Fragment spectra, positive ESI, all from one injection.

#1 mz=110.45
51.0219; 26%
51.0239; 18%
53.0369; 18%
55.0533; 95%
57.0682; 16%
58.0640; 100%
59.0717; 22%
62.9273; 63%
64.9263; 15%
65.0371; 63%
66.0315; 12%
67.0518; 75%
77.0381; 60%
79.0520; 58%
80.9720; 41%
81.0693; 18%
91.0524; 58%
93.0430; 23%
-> Formula: undetermined. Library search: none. Observed at 22.9 min.

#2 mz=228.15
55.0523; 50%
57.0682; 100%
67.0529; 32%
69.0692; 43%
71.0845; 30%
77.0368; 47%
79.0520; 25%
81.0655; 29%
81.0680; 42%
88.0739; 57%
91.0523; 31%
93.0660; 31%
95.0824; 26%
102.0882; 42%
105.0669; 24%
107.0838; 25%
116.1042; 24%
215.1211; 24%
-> Formula: undetermined. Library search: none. Observed at 22.9 min.

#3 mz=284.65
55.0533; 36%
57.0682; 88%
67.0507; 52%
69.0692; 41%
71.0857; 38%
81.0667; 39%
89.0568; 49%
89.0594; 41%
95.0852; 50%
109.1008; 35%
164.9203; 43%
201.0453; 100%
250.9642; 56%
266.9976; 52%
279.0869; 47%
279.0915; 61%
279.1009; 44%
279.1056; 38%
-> By mass alone: 71.0857 C5H11+. Formula: undetermined. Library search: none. Observed at 22.9 min.

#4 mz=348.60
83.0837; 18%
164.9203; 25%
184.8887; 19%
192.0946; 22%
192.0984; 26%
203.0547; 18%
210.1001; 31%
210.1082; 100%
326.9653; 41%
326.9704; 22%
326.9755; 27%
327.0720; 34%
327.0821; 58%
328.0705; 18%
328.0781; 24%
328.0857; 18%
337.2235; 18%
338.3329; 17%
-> Formula: undetermined. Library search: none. Observed at 22.9 min.

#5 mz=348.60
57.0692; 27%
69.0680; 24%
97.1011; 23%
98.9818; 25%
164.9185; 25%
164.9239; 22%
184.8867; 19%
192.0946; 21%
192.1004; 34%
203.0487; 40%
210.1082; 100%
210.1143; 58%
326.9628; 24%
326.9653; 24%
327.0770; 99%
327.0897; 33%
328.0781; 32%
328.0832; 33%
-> By mass alone: 97.1011 C7H13+. Formula: undetermined. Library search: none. Observed at 22.9 min.

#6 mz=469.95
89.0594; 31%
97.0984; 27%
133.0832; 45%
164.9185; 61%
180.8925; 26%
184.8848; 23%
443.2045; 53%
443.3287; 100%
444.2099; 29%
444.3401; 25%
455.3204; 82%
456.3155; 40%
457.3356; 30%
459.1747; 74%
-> By mass alone: 89.0594 C4H9O2+. Possible markers: 89.0594 (polyethylene glycol unit). Formula: undetermined. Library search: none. Observed at 22.9 min.

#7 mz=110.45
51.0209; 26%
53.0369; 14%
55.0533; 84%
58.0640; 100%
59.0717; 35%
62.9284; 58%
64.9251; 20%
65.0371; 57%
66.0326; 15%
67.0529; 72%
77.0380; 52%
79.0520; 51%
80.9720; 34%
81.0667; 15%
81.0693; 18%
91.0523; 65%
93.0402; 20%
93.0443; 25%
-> Formula: undetermined. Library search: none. Observed at 22.9 min.

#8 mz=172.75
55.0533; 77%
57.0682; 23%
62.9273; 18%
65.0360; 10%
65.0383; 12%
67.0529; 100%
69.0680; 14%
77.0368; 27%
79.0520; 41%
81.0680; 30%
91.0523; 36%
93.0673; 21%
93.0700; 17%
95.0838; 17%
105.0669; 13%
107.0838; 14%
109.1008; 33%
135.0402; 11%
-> Formula: undetermined. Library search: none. Observed at 22.9 min.

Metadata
Source given for the study: Water
Preparation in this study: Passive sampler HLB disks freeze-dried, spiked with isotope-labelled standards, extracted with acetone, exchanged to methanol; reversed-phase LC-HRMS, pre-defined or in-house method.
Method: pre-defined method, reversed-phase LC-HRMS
Material: drinking water passive sampler extract
Repository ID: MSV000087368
